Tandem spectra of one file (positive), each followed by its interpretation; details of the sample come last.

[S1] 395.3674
Big peaks, over 50%: 395.368 [C29H47+ (precursor)],81.070 [C6H9+],145.101 [C11H13+],159.117 [C12H15+],133.101
Mid-size peaks, 10 to 50%: 95.086 [C7H11+],147.117 [C11H15+],71.086 [C5H11+],57.070 [C4H9+],69.070 [C5H9+],105.070 [C8H9+],109.101 [C8H13+],97.101 [C7H13+],107.086 [C8H11+],85.101 [C6H13+],131.086 [C10H11+],173.133 [C13H17+],83.086 [C6H11+],93.070 [C7H9+],111.117 [C8H15+],67.055 [C5H7+],161.133 [C12H17+]
What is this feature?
Ion C29H47+, likely [M+H-2H2O]+ of C29H50O2; structure open. Class: Steroids and steroid derivatives. Estimated probability 0.86. Elutes at 6.3 min.

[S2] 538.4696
Big peaks, over 50%: 103.075 [C5H11O2+]
Mid-size peaks, 10 to 50%: 59.050 [C3H7O+],147.102 [C7H15O3+],282.278 [C18H36NO+],71.086 [C5H11+],57.070 [C4H9+],87.044 [C4H7O2+],95.086 [C7H11+],89.060,81.070 [C6H9+],85.101 [C6H13+],97.101 [C7H13+],83.086 [C6H11+],99.044 [C5H7O2+]
Small peaks, up to 10%: 60.045,283.281,299.306,69.070 [C5H9+],193.123 [C12H17O2+],135.117 [C10H15+],95.049 [C6H7O+],119.086 [C9H11+]
What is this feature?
Best ion formula, uncertain: C29H64NO7+. This scan alone may not settle the call. Estimated probability 0.81. Elutes at 6.2 min.

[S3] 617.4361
Big peaks, over 50%: 617.439 [C35H62NaO7+ (precursor)]
Mid-size peaks, 10 to 50%: 333.167 [C17H26NaO5+]
Small peaks, up to 10%: 361.199 [C19H30NaO5+],81.070 [C6H9+],71.086 [C5H11+],83.086 [C6H11+],227.128 [C12H19O4+],97.101 [C7H13+],95.086 [C7H11+],87.044 [C4H7O2+],125.096 [C8H13O+],57.070 [C4H9+],109.101 [C8H13+],85.101 [C6H13+],343.213 [C18H31O6+],213.112 [C11H17O4+],189.112 [C9H17O4+],286.180,89.060,107.086 [C8H11+],67.055 [C5H7+],69.070 [C5H9+]
Best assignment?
Best ion formula, uncertain: C35H62NaO7+. This scan alone may not settle the call. Estimated probability 0.60. Elutes at 6.3 min.

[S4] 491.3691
Big peaks, over 50%: 491.370 [C28H52NaO5+ (precursor)]
Mid-size peaks, 10 to 50%: 235.131 [C12H20NaO3+],255.232 [C16H31O2+],227.201 [C14H27O2+],95.086 [C7H11+]
Small peaks, up to 10%: 256.235,81.070 [C6H9+],133.101,99.044 [C5H7O2+],193.122 [C12H17O2+],121.101,109.101 [C8H13+],57.070 [C4H9+],71.086 [C5H11+],83.086 [C6H11+],97.101 [C7H13+],237.222 [C16H29O+],87.044 [C4H7O2+],93.070 [C7H9+],89.060,135.117 [C10H15+],85.101 [C6H13+]
Best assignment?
Best ion formula, uncertain: C28H52NaO5+. This scan alone may not settle the call. Estimated probability 0.71. Elutes at 6.2 min.

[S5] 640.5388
Big peaks, over 50%: 89.060,133.086
Mid-size peaks, 10 to 50%: 71.086 [C5H11+],57.070 [C4H9+],85.101 [C6H13+],177.112,87.044 [C4H7O2+]
Small peaks, up to 10%: 97.101 [C7H13+],73.065 [C4H9O+],83.086 [C6H11+],117.091 [C6H13O2+],131.070 [C6H11O3+],447.348,69.070 [C5H9+],111.117 [C8H15+],95.086 [C7H11+],81.070,341.344,107.071,59.050,99.117,371.226
Best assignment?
Tentatively CCCCCCCCCCCCCCCCCCOCCOCCOCCOCCOCCOCCOCCOCCO or a related isomer (C34H70O9, [M+NH4]+). Class: Organooxygen compounds. Estimated probability 0.60. Elutes at 6.2 min.
Ranked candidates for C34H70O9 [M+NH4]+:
- CCCCCCCCCCCCCCCCCCOCCOCCOCCOCCOCCOCCOCCOCCO: 60%
- not listed: 40%

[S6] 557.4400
Big peaks, over 50%: 557.440 [C30H62NaO7+ (precursor)]
Mid-size peaks, 10 to 50%: 209.118 [C12H17O3+],87.044 [C4H7O2+],81.070 [C6H9+],191.107 [C12H15O2+],167.107 [C10H15O2+]
Small peaks, up to 10%: 95.086 [C7H11+],101.060 [C5H9O2+],149.096 [C10H13O+],163.112 [C11H15O+],109.102 [C8H13+],99.044 [C5H7O2+],275.163,129.055 [C6H9O3+],57.070 [C4H9+],83.049 [C5H7O+],121.101,95.049 [C6H7O+],227.129 [C12H19O4+],107.086 [C8H11+],97.065 [C6H9O+],93.070 [C7H9+]
Which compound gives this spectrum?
Tentatively CCCCCCCCCCCCCCCCCCOCCOCCOCCOCCOCCOCCO or a related isomer (C30H62O7, [M+Na]+). Class: Organooxygen compounds. Another ion of the same compound would help confirm this. Estimated probability 0.56. Elutes at 6.3 min.

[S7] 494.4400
Big peaks, over 50%: 103.076 [C5H11O2+]
Mid-size peaks, 10 to 50%: 59.050 [C3H7O+],147.102 [C7H15O3+],71.086 [C5H11+],57.070 [C4H9+],87.044 [C4H7O2+],89.060,95.086 [C7H11+],81.070 [C6H9+],85.102 [C6H13+],135.117 [C10H15+]
Small peaks, up to 10%: 195.138 [C12H19O2+],193.122 [C12H17O2+],109.065 [C7H9O+],163.097 [C7H15O4+],119.086 [C9H11+],93.070 [C7H9+],133.102,83.086 [C6H11+],121.101,177.128 [C12H17O+],111.081 [C7H11O+]
Annotation?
Ion C27H60NO6+, likely [M+NH4]+ of C27H56O6; structure open. Estimated probability 0.77. Elutes at 6.2 min.
Ranked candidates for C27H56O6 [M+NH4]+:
- CCCCCCCCCCCCCCCCOCCOCCOCCOCCOCCOC: 35%
- CCCCCCCCCCCCCCCCOCC(COCCOCCOCCOC)OC (in silico): 3%
- not listed: 62%

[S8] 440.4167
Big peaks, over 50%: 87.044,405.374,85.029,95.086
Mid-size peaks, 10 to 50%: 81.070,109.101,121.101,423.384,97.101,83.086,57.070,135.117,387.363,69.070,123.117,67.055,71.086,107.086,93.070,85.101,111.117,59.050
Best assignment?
Fragments with one fitting formula: 135.117 C10H15+, 123.117 C9H15+, 111.117 C8H15+, 109.101 C8H13+, 107.086 C8H11+, 97.101 C7H13+, 95.086 C7H11+, 93.070 C7H9+, 87.044 C4H7O2+, 85.101 C6H13+, 85.029 C4H5O2+, 83.086 C6H11+, 81.070 C6H9+, 71.086 C5H11+, 69.070 C5H9+, 67.055 C5H7+, 59.050 C3H7O+, 57.070 C4H9+. Elutes at 6.2 min.

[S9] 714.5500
Big peaks, over 50%: 262.253 [C18H32N+]
Mid-size peaks, 10 to 50%: 95.086 [C7H11+],81.070 [C6H9+],516.478 [C34H62NO2+]
Small peaks, up to 10%: 93.070 [C7H9+],250.253 [C17H32N+],97.101 [C7H13+],109.101 [C8H13+],280.263 [C18H34NO+],121.101,83.086 [C6H11+],69.070 [C5H9+],94.065 [C6H8N+],107.086 [C8H11+],263.257,57.070 [C4H9+],227.128 [C12H19O4+],67.055 [C5H7+],534.486 [C34H64NO3+],133.101,245.227 [C18H29+],135.117 [C10H15+]
What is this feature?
A weak lead: HexCer 34:2;O3, C40H75NO9, [M+H]+. Estimated probability 0.65. Elutes at 6.3 min.

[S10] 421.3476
Big peaks, over 50%: 89.060,217.159 [C15H21O+],421.347 [C30H45O+ (precursor)],151.097
Mid-size peaks, 10 to 50%: 191.180 [C14H23+],173.133 [C13H17+],133.086,71.086 [C5H11+],57.070 [C4H9+],95.086 [C7H11+],121.101,85.101 [C6H13+],109.101 [C8H13+],175.148 [C13H19+],107.086 [C8H11+],81.070 [C6H9+],243.174 [C17H23O+],159.117 [C12H15+],97.101 [C7H13+],135.117 [C10H15+]
Small peaks, up to 10%: 161.133 [C12H17+],123.117 [C9H15+]
Best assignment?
Ion formula C30H45O+; adduct and structure open. This scan alone may not settle the call. Estimated probability 0.94. Elutes at 6.3 min.

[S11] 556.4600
Big peaks, over 50%: 209.118 [C12H17O3+],81.070 [C6H9+],87.044 [C4H7O2+]
Mid-size peaks, 10 to 50%: 167.107 [C10H15O2+],191.107 [C12H15O2+],101.060 [C5H9O2+],149.097 [C10H13O+],163.112 [C11H15O+],227.128 [C12H19O4+],129.055 [C6H9O3+],521.421 [C32H57O5+ loss of H2O + NH3],83.049 [C5H7O+],95.086 [C7H11+],99.044 [C5H7O2+],145.101 [C11H13+],121.101,301.177,127.075 [C7H11O2+],107.086 [C8H11+],119.086 [C9H11+],109.101 [C8H13+]
Small peaks, up to 10%: 111.081 [C7H11O+]
Which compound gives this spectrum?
Ion C32H62NO6+, likely [M+NH4]+ of C32H58O6; structure open. Estimated probability 0.84. Elutes at 6.3 min.

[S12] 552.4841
Big peaks, over 50%: 89.060
Mid-size peaks, 10 to 50%: 133.086,71.086 [C5H11+],57.070 [C4H9+],85.101 [C6H13+],87.044 [C4H7O2+],177.113,283.175 [C12H27O7+]
Small peaks, up to 10%: 131.071 [C6H11O3+],535.457 [C30H63O7+ loss of NH3],97.101 [C7H13+],83.086 [C6H11+],159.117 [C12H15+],81.070 [C6H9+],151.076 [C9H11O2+],447.347,107.070 [C4H11O3+],73.065 [C4H9O+],175.096 [C8H15O4+],111.117 [C8H15+],69.070 [C5H9+],95.086 [C7H11+]
Which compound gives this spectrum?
Ion C30H66NO7+, likely [M+NH4]+ of C30H62O7; structure open. Estimated probability 0.71. Elutes at 6.3 min.
Ranked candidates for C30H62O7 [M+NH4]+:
- CCCCCCCCCCCCCCCCCCOCCOCCOCCOCCOCCOCCO: 38%
- not listed: 62%

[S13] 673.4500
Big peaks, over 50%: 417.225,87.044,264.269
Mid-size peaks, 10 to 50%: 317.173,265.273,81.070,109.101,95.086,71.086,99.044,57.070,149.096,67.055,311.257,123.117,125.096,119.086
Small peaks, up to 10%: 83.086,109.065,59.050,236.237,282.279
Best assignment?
Fragments with one fitting formula: 125.096 C8H13O+, 123.117 C9H15+, 119.086 C9H11+, 109.101 C8H13+, 109.065 C7H9O+, 95.086 C7H11+, 87.044 C4H7O2+, 83.086 C6H11+, 81.070 C6H9+, 71.086 C5H11+, 67.055 C5H7+, 59.050 C3H7O+, 57.070 C4H9+. Elutes at 6.3 min.

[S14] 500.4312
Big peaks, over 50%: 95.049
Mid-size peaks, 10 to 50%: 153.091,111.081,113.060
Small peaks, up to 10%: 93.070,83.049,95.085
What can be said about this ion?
Formula candidates: C29H58NO5+ 0.79. If C29H58NO5+: peaks explained: 153.091 C9H13O2+, 113.060 C6H9O2+, 111.081 C7H11O+, 95.049 C6H7O+, 93.070 C7H9+. Elutes at 6.3 min.

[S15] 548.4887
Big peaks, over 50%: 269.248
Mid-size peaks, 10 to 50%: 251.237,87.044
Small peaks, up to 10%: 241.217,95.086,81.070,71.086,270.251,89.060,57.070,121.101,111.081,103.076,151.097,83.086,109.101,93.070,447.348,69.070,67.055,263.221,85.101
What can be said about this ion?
Formula candidates: C31H66NO6+ 0.60. Top candidate: [M+NH4]+ of C31H62O6. If C31H66NO6+: assigned ions: 269.248 C17H33O2+, 251.237 C17H31O+, 241.217 C15H29O2+, 151.097 C6H15O4+, 111.081 C7H11O+, 109.101 C8H13+, 103.076 C5H11O2+, 95.086 C7H11+, 87.044 C4H7O2+, 83.086 C6H11+, 81.070 C6H9+, 71.086 C5H11+, 57.070 C4H9+. Elutes at 6.3 min.

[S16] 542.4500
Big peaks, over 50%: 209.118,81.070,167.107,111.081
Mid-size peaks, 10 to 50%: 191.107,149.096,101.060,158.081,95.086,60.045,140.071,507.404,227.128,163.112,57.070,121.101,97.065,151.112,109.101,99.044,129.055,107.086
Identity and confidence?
Fragments with one fitting formula: 163.112 C11H15O+, 151.112 C10H15O+, 109.101 C8H13+, 107.086 C8H11+, 95.086 C7H11+, 81.070 C6H9+, 60.045 C2H6NO+, 57.070 C4H9+. Elutes at 6.2 min.

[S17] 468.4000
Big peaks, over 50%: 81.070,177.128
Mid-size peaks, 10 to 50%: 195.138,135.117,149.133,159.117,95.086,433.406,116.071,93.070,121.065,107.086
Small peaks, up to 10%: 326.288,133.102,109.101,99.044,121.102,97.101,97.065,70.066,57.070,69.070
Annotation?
Fragments with one fitting formula: 159.117 C12H15+, 149.133 C11H17+, 135.117 C10H15+, 116.071 C5H10NO2+, 109.101 C8H13+, 107.086 C8H11+, 97.101 C7H13+, 97.065 C6H9O+, 95.086 C7H11+, 93.070 C7H9+, 81.070 C6H9+, 70.066 C4H8N+, 69.070 C5H9+, 57.070 C4H9+. Elutes at 6.3 min.

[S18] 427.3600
Big peaks, over 50%: 85.029 [C4H5O2+],427.358 [C29H47O2+ (precursor)]
Mid-size peaks, 10 to 50%: 95.086 [C7H11+],109.101 [C8H13+],121.101,123.117 [C9H15+],149.133 [C11H17+],81.070 [C6H9+],135.117 [C10H15+]
Small peaks, up to 10%: 60.081,107.086 [C8H11+],205.196 [C15H25+],69.070 [C5H9+],137.133 [C10H17+],83.086 [C6H11+],97.101 [C7H13+],133.101,161.133 [C12H17+],245.227 [C18H29+],147.117 [C11H15+],163.149 [C12H19+],71.086 [C5H11+]
Annotation?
Best ion formula, uncertain: C29H47O2+. This scan alone may not settle the call. Estimated probability 0.83. Elutes at 6.3 min.

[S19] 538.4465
Big peaks, over 50%: 99.044 [C5H7O2+],211.133 [C12H19O3+],193.123 [C12H17O2+],175.112 [C12H15O+],133.101
Mid-size peaks, 10 to 50%: 101.060 [C5H9O2+],85.065 [C5H9O+],113.060 [C6H9O2+],282.279 [C18H36NO+],95.086 [C7H11+],147.117 [C11H15+],81.070 [C6H9+],129.055 [C6H9O3+],83.086 [C6H11+],55.055 [C4H7+],447.348,157.102 [C12H13+],105.070 [C8H9+],151.112 [C10H15O+],165.128 [C11H17O+],119.085 [C9H11+]
Small peaks, up to 10%: 83.049 [C5H7O+]
Annotation?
Best ion formula, uncertain: C32H60NO5+. This scan alone may not settle the call. Estimated probability 0.84. Elutes at 6.3 min.

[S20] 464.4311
Big peaks, over 50%: 89.060
Mid-size peaks, 10 to 50%: 133.086,71.086 [C5H11+],195.123 [C8H19O5+],57.070 [C4H9+],85.101 [C6H13+],447.406 [C26H55O5+ loss of NH3]
Small peaks, up to 10%: 107.070 [C4H11O3+],177.112,151.097 [C6H15O4+],97.101 [C7H13+],199.169 [C12H23O2+],200.173,83.086 [C6H11+],447.347,69.070 [C5H9+],73.065,111.117,95.086,87.044,81.070,99.117
What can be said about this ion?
Tentatively 2-[2-[2-(2-octadecoxyethoxy)ethoxy]ethoxy]ethanol, CCCCCCCCCCCCCCCCCCOCCOCCOCCOCCO or a related isomer (C26H54O5, [M+NH4]+). Class: Organooxygen compounds. Estimated probability 0.67. Elutes at 6.3 min.
Ranked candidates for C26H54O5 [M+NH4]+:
- 2-[2-[2-(2-octadecoxyethoxy)ethoxy]ethoxy]ethanol, CCCCCCCCCCCCCCCCCCOCCOCCOCCOCCO: 67%
- not listed: 33%

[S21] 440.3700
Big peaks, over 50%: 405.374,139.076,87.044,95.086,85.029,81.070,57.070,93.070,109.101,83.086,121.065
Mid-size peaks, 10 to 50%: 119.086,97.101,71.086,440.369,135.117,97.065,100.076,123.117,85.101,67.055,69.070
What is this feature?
Fragments with one fitting formula: 135.117 C10H15+, 123.117 C9H15+, 119.086 C9H11+, 109.101 C8H13+, 97.101 C7H13+, 97.065 C6H9O+, 95.086 C7H11+, 93.070 C7H9+, 87.044 C4H7O2+, 85.101 C6H13+, 85.029 C4H5O2+, 83.086 C6H11+, 81.070 C6H9+, 71.086 C5H11+, 69.070 C5H9+, 67.055 C5H7+, 57.070 C4H9+. Elutes at 6.3 min.

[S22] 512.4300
Big peaks, over 50%: 99.044 [C5H7O2+],193.123 [C12H17O2+],211.133 [C12H19O3+],175.112 [C12H15O+],133.101,81.070 [C6H9+],127.076 [C7H11O2+]
Mid-size peaks, 10 to 50%: 151.112 [C10H15O+],95.086 [C7H11+],101.060 [C5H9O2+],85.065 [C5H9O+],147.117 [C11H15+],113.060 [C6H9O2+],111.081 [C7H11O+],221.154 [C14H21O2+],121.101,239.165 [C14H23O3+],95.049 [C6H7O+],93.070 [C7H9+],157.102 [C12H13+],83.049 [C5H7O+],57.070 [C4H9+]
Best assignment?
Ion C30H58NO5+, likely [M+NH4]+ of C30H54O5; structure open. Estimated probability 0.74. Elutes at 6.2 min.

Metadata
Organism: Homo sapiens
Instrument: Q Exactive
Study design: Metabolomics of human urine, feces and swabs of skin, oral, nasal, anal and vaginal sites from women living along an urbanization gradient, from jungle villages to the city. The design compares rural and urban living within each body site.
Clinical group: healthy
Method: C18 positive ESI, Q Exactive
Material: vagina
Extract: ethanol-water (9:1)
Data set: Amerindians UrbanizationGradient
